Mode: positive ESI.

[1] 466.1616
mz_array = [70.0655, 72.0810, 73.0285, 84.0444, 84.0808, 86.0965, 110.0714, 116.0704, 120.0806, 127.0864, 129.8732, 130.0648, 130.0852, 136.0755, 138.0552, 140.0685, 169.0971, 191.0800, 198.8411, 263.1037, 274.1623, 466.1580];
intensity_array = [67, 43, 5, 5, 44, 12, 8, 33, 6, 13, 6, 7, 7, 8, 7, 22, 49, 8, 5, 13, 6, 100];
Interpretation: Low-mass fragments fit 138.0552 C7H8NO2+, 130.0648 C9H8N+, 120.0806 C8H10N+, 116.0704 C5H10NO2+, 86.0965 C5H12N+, 84.0808 C5H10N+, 84.0444 C4H6NO+, 73.0285 C3H5O2+, 72.0810 C4H10N+, 70.0655 C4H8N+. It comes off at 1.5 min.

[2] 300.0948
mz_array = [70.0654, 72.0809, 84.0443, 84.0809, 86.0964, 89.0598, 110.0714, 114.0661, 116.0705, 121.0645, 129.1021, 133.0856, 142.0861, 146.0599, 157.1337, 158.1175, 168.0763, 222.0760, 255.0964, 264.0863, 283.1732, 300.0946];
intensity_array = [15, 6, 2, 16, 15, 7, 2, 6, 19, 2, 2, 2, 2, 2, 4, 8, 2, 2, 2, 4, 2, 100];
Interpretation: Low-mass fragments fit 168.0763 C7H10N3O2+, 116.0705 C5H10NO2+, 89.0598 C4H9O2+, 86.0964 C5H12N+, 84.0809 C5H10N+, 84.0443 C4H6NO+, 72.0809 C4H10N+, 70.0654 C4H8N+. Formula candidates: C10H14N5O6+ (score 0.11, explains 78%). It comes off at 1.5 min.

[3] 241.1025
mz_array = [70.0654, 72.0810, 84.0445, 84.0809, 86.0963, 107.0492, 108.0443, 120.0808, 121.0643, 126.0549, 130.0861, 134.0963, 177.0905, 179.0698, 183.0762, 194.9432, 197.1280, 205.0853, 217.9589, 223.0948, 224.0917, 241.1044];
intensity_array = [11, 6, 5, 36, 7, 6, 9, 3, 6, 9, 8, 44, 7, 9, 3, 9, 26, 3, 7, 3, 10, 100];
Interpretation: Low-mass fragments fit 120.0808 C8H10N+, 107.0492 C7H7O+, 84.0809 C5H10N+, 84.0445 C4H6NO+, 72.0810 C4H10N+, 70.0654 C4H8N+. It comes off at 1.5 min.

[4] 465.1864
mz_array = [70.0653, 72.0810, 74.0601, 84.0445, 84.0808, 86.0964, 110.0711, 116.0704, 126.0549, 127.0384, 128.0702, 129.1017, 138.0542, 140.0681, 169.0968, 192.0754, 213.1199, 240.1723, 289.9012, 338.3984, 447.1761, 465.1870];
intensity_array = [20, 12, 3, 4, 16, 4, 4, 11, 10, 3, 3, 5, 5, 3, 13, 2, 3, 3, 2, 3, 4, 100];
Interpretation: Neutral losses: H2O to 447.1761. Low-mass fragments fit 116.0704 C5H10NO2+, 110.0711 C5H8N3+, 86.0964 C5H12N+, 84.0808 C5H10N+, 84.0445 C4H6NO+, 74.0601 C3H8NO+, 72.0810 C4H10N+, 70.0653 C4H8N+. It comes off at 1.5 min.

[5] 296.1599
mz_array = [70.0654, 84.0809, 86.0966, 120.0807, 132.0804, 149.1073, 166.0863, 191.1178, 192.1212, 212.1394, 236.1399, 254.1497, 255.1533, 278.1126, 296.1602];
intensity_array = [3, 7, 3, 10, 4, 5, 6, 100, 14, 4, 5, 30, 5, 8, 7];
ann = ["", "C5H10N+", "", "C8H10N+ loss of C6H12N2O4", "", "C9H13N2+ loss of C5H9NO4", "C9H12NO2+ loss of C5H10N2O2", "C11H15N2O+ loss of C3H7NO3", "", "C10H18N3O2+ loss of C4H4O2", "C12H18N3O2+ loss of C2H4O2", "C12H20N3O3+ loss of C2H2O", "", "", "C14H22N3O4+ (precursor)"]
Interpretation: Ion formula probably C14H22N3O4+. (p = 0.66). It comes off at 1.5 min.
Ranked candidates for C14H18N2O4 [M+NH4]+: 15% 2-(2-acetamidopropanoylamino)-3-phenylpropanoic acid, CC(=O)NC(C)C(=O)NC(Cc1ccccc1)C(=O)O | 85% something else

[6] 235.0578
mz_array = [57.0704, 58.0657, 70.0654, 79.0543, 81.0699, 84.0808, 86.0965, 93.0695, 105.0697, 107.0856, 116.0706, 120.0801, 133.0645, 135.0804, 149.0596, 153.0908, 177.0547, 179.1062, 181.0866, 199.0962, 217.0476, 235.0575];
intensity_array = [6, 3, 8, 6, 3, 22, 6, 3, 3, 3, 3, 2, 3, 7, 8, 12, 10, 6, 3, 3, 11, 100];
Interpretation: Neutral losses: H2O to 217.0476. Low-mass fragments fit 116.0706 C5H10NO2+, 107.0856 C8H11+, 105.0697 C8H9+, 93.0695 C7H9+, 86.0965 C5H12N+, 84.0808 C5H10N+, 81.0699 C6H9+, 79.0543 C6H7+, 70.0654 C4H8N+, 58.0657 C3H8N+, 57.0704 C4H9+. It comes off at 1.6 min.

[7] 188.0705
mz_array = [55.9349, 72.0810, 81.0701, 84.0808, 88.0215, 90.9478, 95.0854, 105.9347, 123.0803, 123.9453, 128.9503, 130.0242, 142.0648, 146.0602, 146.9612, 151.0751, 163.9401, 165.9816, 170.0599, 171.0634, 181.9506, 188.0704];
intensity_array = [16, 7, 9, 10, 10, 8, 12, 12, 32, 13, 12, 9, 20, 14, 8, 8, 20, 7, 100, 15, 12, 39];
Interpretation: Composition C11H10NO2+; not identified further. It comes off at 1.6 min.

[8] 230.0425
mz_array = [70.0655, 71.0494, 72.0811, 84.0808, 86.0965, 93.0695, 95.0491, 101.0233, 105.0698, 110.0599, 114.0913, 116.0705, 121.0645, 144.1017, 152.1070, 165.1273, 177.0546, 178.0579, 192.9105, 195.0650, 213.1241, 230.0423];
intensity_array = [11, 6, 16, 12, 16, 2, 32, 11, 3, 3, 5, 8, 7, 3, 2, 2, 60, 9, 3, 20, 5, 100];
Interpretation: Low-mass fragments fit 116.0705 C5H10NO2+, 101.0233 C4H5O3+, 72.0811 C4H10N+, 71.0494 C4H7O+, 70.0655 C4H8N+. It comes off at 1.6 min.

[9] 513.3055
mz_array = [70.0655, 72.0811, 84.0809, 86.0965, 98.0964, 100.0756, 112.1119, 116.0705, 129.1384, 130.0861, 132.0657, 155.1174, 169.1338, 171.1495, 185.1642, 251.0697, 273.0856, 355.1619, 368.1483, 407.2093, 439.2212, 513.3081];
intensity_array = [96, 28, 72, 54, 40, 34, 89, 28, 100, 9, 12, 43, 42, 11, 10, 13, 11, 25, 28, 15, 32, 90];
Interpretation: Low-mass fragments fit 171.1495 C9H19N2O+, 169.1338 C9H17N2O+, 132.0657 C5H10NO3+, 129.1384 C7H17N2+, 116.0705 C5H10NO2+, 112.1119 C7H14N+, 98.0964 C6H12N+, 86.0965 C5H12N+, 84.0809 C5H10N+, 72.0811 C4H10N+, 70.0655 C4H8N+. It comes off at 1.6 min.

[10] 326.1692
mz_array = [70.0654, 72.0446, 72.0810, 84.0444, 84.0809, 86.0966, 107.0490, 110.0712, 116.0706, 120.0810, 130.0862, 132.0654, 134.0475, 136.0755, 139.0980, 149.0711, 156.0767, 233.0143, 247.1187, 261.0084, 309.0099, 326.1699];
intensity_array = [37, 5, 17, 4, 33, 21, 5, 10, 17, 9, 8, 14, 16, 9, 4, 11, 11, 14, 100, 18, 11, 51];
ann = ["C4H8N+", "C3H6NO+", "C4H10N+", "C4H6NO+", "C5H10N+", "C5H12N+", "C7H7O+", "C5H8N3+", "C5H10NO2+", "C8H10N+", "C6H12NO2+ loss of C9H12N2O3", "C5H10NO3+ loss of C10H14N2O2", "C7H6N2O+•", "C8H10NO+ loss of C7H14N2O4", "", "C8H9N2O+ loss of C7H15NO4", "C6H10N3O2+ loss of C9H14O3", "", "", "", "", "C15H24N3O5+ (precursor)"]
Interpretation: Likely formula C15H23N3O5 ([M+H]+, ion C15H24N3O5+). This scan alone may not settle the call. (p = 0.70). It comes off at 1.6 min.

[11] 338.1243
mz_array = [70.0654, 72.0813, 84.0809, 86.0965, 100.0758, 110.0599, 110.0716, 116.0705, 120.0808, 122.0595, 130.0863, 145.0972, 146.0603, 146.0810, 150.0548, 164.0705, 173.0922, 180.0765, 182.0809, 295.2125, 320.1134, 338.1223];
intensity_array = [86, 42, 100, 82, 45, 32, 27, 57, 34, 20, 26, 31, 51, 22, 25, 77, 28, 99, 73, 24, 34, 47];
ann = ["C4H8N+", "C4H10N+", "C5H10N+", "C5H12N+", "C5H10NO+", "C6H8NO+", "", "C5H10NO2+", "C8H10N+", "C7H8NO+", "C6H12NO2+", "", "C9H8NO+ loss of C7H12O6", "C6H12NO3+ loss of C10H8O4", "C8H8NO2+ loss of C8H12O5", "C9H10NO2+ loss of C7H10O5", "", "", "C9H12NO3+ loss of C7H8O4", "", "C16H18NO6+ loss of H2O", "C16H20NO7+ (precursor)"]
Interpretation: Likely formula C16H19NO7 ([M+H]+, ion C16H20NO7+). This scan alone may not settle the call. (p = 0.80). It comes off at 1.6 min.
Ranked candidates for C16H19NO7 [M+H]+: 20% 1-DL-(Indole-3-acetyl)-myo-inositol, O=C(Cc1c[nH]c2ccccc12)OC1C(O)C(O)C(O)C(O)C1O | 8% Iaa-glucose, O=C(Cc1c[nH]c2ccccc12)OC1OC(CO)C(O)C(O)C1O | 72% something else

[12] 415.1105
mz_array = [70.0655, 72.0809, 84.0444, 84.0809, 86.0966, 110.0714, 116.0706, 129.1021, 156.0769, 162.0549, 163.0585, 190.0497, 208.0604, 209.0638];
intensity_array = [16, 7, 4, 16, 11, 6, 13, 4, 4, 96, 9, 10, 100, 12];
ann = ["C4H8N+", "C4H10N+", "", "C5H10N+", "", "", "C5H10NO2+", "", "", "C9H8NO2+", "", "C10H8NO3+", "C10H10NO4+", ""]
Interpretation: Ion formula probably C20H19N2O8+. (p = 0.71). It comes off at 1.6 min.

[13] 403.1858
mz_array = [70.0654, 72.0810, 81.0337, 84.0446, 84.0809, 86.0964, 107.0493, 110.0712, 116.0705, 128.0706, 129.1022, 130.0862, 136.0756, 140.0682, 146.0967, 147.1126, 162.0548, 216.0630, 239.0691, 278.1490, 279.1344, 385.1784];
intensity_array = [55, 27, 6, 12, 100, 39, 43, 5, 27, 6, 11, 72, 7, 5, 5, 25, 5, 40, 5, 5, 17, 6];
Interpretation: Formula candidates: C21H27N2O6+ (score 0.82, explains 92%). If right, neutral C21H26N2O6, [M+H]+. If C21H27N2O6+: peaks explained: 279.1344 C14H19N2O4+, 239.0691 C15H11O3+, 162.0548 C9H8NO2+, 147.1126 C6H15N2O2+, 146.0967 C10H12N+, 136.0756 C8H10NO+, 130.0862 C6H12NO2+, 129.1022 C6H13N2O+, 128.0706 C6H10NO2+, 116.0705 C5H10NO2+, 107.0493 C7H7O+, 86.0964 C5H12N+, 84.0809 C5H10N+, 84.0446 C4H6NO+, 81.0337 C5H5O+, 72.0810 C4H10N+, 70.0654 C4H8N+. It comes off at 1.6 min.

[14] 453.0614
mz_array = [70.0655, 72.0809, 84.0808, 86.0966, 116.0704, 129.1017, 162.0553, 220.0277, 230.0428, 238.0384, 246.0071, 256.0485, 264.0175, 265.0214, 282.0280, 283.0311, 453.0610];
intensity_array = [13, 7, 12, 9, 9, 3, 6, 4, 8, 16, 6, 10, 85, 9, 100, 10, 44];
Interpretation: Low-mass fragments fit 116.0704 C5H10NO2+, 86.0966 C5H12N+, 84.0808 C5H10N+, 72.0809 C4H10N+, 70.0655 C4H8N+. Formula candidates: C18H17N2O10S+ (score 0.19, explains 100%). It comes off at 1.6 min.

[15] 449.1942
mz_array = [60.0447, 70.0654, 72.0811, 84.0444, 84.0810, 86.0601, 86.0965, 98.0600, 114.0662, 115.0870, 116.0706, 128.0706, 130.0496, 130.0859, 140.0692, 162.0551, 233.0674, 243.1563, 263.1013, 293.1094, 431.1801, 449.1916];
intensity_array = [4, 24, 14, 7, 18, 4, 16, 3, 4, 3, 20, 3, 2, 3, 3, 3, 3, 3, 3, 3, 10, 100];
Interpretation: Low-mass fragments fit 130.0496 C5H8NO3+, 116.0706 C5H10NO2+, 115.0870 C5H11N2O+, 86.0965 C5H12N+, 86.0601 C4H8NO+, 84.0810 C5H10N+, 84.0444 C4H6NO+, 72.0811 C4H10N+, 70.0654 C4H8N+, 60.0447 C2H6NO+. It comes off at 1.7 min.

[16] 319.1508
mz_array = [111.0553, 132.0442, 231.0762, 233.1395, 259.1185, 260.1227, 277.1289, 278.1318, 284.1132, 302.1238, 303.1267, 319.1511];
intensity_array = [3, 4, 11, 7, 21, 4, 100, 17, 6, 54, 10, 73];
ann = ["", "", "C12H11N2O3+ loss of C2H8N4", "C12H17N4O+ loss of C2H2N2O2", "C13H15N4O2+ loss of CH4N2O", "", "C13H17N4O3+ loss of CH2N2", "", "C14H14N5O2+ loss of H2O + NH3", "C14H16N5O3+ loss of NH3", "", "C14H19N6O3+ (precursor)"]
Interpretation: Ion formula probably C14H19N6O3+. (p = 0.77). It comes off at 1.7 min.

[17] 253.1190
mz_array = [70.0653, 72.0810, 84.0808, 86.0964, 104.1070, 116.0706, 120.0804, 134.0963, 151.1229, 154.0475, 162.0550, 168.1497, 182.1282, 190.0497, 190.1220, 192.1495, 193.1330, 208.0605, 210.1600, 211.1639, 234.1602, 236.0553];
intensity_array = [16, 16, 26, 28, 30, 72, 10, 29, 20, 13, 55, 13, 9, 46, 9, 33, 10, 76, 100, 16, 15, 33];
ann = ["C4H8N+ loss of C8H9NO4", "C4H10N+ loss of C8H7NO4", "C5H10N+ loss of C7H7NO4", "C5H12N+ loss of C7H5NO4", "", "C5H10NO2+ loss of C7H7NO2", "C8H10N+ loss of C4H7NO4", "C9H12N+ loss of C3H5NO4", "C9H15N2+ loss of C3H2O4", "", "C9H8NO2+ loss of C3H9NO2", "", "", "C10H8NO3+ loss of C2H9NO", "", "", "", "C10H10NO4+ loss of C2H7N", "", "", "", ""]
Interpretation: Composition C12H17N2O4+; not identified further. (p = 0.99). It comes off at 1.7 min.

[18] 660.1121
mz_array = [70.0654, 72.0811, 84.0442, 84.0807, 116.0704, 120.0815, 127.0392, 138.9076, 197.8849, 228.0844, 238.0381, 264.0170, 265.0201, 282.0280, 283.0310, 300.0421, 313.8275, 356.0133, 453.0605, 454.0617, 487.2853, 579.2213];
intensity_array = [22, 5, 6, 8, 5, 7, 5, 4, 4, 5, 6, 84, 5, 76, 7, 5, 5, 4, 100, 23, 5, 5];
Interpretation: Low-mass fragments fit 127.0392 C6H7O3+, 120.0815 C8H10N+, 84.0807 C5H10N+, 84.0442 C4H6NO+, 70.0654 C4H8N+. It comes off at 1.7 min.

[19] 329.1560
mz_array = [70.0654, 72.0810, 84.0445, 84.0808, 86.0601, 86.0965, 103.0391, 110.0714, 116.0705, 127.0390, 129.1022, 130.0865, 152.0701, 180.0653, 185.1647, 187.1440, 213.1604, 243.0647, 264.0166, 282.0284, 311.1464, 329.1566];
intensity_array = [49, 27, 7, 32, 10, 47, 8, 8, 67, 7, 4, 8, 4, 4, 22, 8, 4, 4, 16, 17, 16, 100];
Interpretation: Neutral losses: H2O to 311.1464. Low-mass fragments fit 130.0865 C6H12NO2+, 127.0390 C6H7O3+, 116.0705 C5H10NO2+, 103.0391 C4H7O3+, 86.0965 C5H12N+, 86.0601 C4H8NO+, 84.0808 C5H10N+, 84.0445 C4H6NO+, 72.0810 C4H10N+, 70.0654 C4H8N+. It comes off at 1.7 min.

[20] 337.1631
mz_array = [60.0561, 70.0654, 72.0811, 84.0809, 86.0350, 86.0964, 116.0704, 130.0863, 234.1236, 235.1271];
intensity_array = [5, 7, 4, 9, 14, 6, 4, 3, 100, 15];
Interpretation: Likely metal adduct ion. (p = 0.54). It comes off at 1.7 min.

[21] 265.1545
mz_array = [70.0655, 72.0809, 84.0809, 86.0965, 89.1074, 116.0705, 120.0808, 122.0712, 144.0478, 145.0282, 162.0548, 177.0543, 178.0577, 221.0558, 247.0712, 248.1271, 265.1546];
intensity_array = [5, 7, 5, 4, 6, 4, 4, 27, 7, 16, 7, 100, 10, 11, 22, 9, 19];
ann = ["C4H8N+ loss of C10H13NO3", "C4H10N+ from *CCCCN", "C5H10N+ loss of C9H11NO3", "C5H12N+ loss of C9H9NO3", "C4H13N2+ from *NCCCCN", "", "C8H10N+ loss of C6H11NO3", "", "", "C9H5O2+ loss of C5H16N2O", "C9H8NO2+ loss of C5H13NO", "C10H9O3+ feruloyl acylium", "", "", "", "C14H18NO3+ loss of NH3", "C14H21N2O3+ (precursor)"]
Interpretation: [M+H]+ of C14H20N2O3, probably Feruloylputrescine, COc1cc(C=CC(=O)NCCCCN)ccc1O. (p = 0.90). It comes off at 1.7 min.
Ranked candidates for C14H20N2O3 [M+H]+: 90% Feruloylputrescine, COc1cc(C=CC(=O)NCCCCN)ccc1O | 10% something else

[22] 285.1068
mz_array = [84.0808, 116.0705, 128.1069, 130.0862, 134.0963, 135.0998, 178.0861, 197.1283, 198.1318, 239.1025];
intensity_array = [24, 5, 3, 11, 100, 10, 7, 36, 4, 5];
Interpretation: Formula candidates: C12H17N2O6+ (score 0.78, explains 87%). If right, neutral C12H16N2O6, [M+H]+. If C12H17N2O6+: main product ions: 239.1025 C11H15N2O4+, 197.1283 C10H17N2O2+, 178.0861 C10H12NO2+, 134.0963 C9H12N+, 130.0862 C6H12NO2+, 116.0705 C5H10NO2+, 84.0808 C5H10N+. It comes off at 1.7 min.

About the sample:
Organism or sample type: Mus musculus
Instrument: Q Exactive
Preparation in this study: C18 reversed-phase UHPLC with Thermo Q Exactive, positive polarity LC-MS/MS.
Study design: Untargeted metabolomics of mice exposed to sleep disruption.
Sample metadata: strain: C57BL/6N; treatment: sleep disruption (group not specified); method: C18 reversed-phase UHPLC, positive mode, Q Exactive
Dataset: ONR MouseStudy
Tags: Sleep disruption
MassIVE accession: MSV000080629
